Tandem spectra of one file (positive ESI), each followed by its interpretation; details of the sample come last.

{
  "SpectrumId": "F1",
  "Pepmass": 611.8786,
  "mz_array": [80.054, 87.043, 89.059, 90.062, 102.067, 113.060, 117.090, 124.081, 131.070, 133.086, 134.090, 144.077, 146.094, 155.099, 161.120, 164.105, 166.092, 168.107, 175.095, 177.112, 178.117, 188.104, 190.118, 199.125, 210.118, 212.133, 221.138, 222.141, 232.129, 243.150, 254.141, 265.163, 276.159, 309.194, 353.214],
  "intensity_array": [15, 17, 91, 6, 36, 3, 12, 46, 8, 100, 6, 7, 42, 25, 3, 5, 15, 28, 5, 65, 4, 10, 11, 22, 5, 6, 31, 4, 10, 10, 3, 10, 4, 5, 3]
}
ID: Small ions: 89.059 C4H9O2+, 87.043 C4H7O2+. No confident formula. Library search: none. tR 284 s.

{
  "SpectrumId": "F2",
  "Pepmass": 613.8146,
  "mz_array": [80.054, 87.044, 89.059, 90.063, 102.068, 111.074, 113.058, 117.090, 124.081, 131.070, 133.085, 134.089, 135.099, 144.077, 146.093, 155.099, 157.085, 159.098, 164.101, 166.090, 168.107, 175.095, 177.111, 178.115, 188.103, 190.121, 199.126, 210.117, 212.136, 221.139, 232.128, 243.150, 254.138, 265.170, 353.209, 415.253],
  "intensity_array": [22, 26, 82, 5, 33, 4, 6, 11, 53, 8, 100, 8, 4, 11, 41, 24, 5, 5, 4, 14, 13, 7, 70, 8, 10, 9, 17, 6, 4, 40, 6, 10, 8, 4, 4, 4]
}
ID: Small ions: 89.059 C4H9O2+, 87.044 C4H7O2+. No confident formula. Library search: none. tR 285 s.

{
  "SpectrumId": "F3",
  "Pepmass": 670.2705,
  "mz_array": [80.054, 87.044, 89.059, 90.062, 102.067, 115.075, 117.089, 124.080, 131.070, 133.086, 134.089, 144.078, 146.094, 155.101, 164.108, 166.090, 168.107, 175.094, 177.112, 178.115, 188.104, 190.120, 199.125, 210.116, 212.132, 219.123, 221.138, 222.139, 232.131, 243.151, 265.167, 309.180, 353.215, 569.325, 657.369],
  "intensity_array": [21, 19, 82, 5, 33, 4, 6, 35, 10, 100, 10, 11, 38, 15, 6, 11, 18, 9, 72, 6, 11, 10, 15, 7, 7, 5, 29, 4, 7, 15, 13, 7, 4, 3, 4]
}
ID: Small ions: 131.070 C6H11O3+, 89.059 C4H9O2+, 87.044 C4H7O2+. No confident formula. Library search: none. tR 282 s.

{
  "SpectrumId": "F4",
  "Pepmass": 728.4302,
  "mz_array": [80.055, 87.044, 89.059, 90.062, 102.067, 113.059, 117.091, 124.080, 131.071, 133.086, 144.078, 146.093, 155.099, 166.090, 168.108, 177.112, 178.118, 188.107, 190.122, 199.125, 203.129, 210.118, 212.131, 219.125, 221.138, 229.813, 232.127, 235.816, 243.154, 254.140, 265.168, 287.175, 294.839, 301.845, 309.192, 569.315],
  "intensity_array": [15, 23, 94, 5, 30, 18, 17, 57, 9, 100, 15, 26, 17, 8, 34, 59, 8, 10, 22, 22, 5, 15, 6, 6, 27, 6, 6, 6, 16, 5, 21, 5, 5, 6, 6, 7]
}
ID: Small ions: 131.071 C6H11O3+, 89.059 C4H9O2+, 87.044 C4H7O2+. No confident formula. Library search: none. tR 286 s.

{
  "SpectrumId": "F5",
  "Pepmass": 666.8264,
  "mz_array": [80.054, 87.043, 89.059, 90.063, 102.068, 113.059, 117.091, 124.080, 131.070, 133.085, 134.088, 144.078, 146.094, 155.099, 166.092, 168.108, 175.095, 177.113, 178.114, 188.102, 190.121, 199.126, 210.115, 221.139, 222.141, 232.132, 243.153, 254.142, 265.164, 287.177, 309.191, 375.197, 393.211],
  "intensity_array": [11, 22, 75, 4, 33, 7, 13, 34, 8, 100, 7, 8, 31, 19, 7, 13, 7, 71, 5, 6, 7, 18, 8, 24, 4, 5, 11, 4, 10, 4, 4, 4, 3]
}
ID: Small ions: 117.091 C6H13O2+, 89.059 C4H9O2+, 87.043 C4H7O2+. No confident formula. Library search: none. tR 283 s.

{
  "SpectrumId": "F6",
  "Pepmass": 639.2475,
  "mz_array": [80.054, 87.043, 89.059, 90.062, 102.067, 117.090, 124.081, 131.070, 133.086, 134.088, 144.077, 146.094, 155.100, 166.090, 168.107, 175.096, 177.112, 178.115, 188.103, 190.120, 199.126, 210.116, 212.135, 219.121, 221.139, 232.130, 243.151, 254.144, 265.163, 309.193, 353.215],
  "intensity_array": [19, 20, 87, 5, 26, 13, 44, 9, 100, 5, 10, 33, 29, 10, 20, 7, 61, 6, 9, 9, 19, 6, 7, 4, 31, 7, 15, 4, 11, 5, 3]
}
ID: Small ions: 89.059 C4H9O2+, 87.043 C4H7O2+. No confident formula. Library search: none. tR 281 s.

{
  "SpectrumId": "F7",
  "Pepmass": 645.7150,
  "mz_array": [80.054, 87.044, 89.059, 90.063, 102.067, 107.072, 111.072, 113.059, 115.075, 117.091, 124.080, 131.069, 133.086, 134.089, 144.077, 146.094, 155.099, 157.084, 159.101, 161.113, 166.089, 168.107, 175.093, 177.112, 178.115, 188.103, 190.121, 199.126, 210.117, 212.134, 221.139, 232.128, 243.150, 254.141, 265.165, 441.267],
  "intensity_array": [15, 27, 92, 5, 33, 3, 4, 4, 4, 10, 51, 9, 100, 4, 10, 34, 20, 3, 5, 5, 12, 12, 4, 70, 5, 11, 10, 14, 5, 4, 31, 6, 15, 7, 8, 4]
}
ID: Small ions: 117.091 C6H13O2+, 89.059 C4H9O2+, 87.044 C4H7O2+. No confident formula. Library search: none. tR 285 s.

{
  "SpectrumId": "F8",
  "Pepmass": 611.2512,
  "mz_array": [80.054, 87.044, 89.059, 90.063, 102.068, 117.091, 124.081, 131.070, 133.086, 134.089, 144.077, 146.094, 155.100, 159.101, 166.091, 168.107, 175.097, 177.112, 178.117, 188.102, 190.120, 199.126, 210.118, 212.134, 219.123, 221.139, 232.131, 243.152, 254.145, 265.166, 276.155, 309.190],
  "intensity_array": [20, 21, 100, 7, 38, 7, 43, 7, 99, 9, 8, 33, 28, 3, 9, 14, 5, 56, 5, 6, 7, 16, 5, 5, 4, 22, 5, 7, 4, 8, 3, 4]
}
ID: Small ions: 117.091 C6H13O2+, 89.059 C4H9O2+, 87.044 C4H7O2+. No confident formula. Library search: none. tR 282 s.

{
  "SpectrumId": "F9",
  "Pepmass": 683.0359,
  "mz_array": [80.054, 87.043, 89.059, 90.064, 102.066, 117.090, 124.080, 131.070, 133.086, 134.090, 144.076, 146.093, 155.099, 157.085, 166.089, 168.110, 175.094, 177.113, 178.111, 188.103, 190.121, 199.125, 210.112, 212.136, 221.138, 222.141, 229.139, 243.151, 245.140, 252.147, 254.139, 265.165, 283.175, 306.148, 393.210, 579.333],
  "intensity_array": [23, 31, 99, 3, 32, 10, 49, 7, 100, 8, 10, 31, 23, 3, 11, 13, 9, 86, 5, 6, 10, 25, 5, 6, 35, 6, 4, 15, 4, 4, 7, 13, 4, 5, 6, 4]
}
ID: Small ions: 144.076 C5H10N3O2+, 89.059 C4H9O2+, 87.043 C4H7O2+. No confident formula. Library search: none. tR 285 s.

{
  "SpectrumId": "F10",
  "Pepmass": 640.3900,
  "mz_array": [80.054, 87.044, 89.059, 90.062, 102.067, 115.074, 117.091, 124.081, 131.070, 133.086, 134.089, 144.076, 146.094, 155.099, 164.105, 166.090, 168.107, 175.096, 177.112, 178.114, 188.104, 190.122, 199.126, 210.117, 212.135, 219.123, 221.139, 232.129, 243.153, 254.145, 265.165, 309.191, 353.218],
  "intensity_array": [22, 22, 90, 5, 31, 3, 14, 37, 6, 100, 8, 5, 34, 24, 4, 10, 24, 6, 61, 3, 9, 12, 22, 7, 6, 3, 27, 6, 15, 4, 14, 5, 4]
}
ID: Small ions: 117.091 C6H13O2+, 89.059 C4H9O2+, 87.044 C4H7O2+. No confident formula. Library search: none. tR 282 s.

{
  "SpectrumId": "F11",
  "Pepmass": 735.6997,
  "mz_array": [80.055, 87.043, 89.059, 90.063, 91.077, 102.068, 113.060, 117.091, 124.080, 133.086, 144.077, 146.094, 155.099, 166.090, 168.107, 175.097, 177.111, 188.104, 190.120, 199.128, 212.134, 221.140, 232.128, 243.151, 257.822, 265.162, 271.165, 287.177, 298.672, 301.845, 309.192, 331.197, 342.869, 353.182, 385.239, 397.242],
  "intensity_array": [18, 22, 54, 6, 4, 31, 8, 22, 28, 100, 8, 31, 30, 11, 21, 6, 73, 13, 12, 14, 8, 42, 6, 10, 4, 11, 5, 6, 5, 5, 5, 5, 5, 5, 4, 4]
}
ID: Small ions: 117.091 C6H13O2+, 113.060 C6H9O2+, 89.059 C4H9O2+, 87.043 C4H7O2+. No confident formula. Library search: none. tR 286 s.

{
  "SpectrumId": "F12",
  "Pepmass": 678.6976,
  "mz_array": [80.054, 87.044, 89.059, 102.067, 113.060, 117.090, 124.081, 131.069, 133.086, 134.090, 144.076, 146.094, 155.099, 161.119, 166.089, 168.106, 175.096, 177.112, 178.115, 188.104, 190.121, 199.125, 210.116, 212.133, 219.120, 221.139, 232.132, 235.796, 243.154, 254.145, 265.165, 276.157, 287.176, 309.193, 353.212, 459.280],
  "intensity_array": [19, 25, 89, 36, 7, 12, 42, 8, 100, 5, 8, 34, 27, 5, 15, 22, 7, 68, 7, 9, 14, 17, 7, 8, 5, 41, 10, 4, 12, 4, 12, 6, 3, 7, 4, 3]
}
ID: Small ions: 144.076 C5H10N3O2+, 89.059 C4H9O2+, 87.044 C4H7O2+. No confident formula. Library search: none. tR 282 s.

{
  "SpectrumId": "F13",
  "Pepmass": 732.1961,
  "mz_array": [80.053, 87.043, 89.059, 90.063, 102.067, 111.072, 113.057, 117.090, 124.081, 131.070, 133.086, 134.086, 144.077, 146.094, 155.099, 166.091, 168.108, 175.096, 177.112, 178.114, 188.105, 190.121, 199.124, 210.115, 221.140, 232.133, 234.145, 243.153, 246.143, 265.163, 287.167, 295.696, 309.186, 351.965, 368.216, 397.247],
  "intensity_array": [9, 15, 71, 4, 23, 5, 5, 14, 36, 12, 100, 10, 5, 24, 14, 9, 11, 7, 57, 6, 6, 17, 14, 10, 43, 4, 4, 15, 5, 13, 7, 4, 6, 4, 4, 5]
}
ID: Small ions: 89.059 C4H9O2+, 87.043 C4H7O2+. No confident formula. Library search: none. tR 287 s.

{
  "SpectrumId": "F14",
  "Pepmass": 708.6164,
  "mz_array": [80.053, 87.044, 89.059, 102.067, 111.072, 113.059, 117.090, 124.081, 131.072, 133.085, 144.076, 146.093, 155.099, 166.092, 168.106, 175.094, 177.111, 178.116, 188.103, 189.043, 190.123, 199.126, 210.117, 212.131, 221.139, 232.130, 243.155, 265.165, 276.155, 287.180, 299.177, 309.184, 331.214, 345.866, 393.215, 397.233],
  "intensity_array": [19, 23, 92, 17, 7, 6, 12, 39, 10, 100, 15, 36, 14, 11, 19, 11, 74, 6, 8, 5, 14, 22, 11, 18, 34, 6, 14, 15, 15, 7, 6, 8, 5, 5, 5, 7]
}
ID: Small ions: 89.059 C4H9O2+, 87.044 C4H7O2+. No confident formula. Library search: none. tR 284 s.

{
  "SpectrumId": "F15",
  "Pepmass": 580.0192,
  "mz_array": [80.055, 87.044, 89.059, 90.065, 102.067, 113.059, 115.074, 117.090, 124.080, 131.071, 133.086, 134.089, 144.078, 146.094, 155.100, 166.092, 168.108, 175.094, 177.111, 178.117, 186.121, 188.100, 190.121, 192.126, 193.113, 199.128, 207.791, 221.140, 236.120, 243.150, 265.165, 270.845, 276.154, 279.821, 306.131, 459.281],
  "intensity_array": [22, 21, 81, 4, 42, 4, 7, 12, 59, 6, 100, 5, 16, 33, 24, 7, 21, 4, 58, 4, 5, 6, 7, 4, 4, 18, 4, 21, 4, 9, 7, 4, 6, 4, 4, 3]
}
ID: Small ions: 131.071 C6H11O3+, 89.059 C4H9O2+, 87.044 C4H7O2+. No confident formula. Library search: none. tR 285 s.

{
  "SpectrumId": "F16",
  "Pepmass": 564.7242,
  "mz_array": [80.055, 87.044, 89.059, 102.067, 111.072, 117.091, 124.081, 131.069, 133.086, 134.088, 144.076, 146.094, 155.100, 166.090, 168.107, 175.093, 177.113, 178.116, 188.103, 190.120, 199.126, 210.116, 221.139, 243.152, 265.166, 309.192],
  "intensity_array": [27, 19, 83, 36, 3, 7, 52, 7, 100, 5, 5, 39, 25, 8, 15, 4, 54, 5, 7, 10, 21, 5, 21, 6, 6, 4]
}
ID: Small ions: 144.076 C5H10N3O2+, 117.091 C6H13O2+, 89.059 C4H9O2+, 87.044 C4H7O2+. No confident formula. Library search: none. tR 280 s.

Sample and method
Organism or sample type: Homo sapiens
Instrument: maXis impact HD
Study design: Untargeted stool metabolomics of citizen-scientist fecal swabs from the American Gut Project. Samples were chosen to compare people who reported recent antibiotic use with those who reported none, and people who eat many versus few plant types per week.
Extract: 90% ethanol-water
Material: stool (fecal swab)
Method: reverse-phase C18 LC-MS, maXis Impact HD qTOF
Dataset: American Gut Phase 1 - Metabolomics
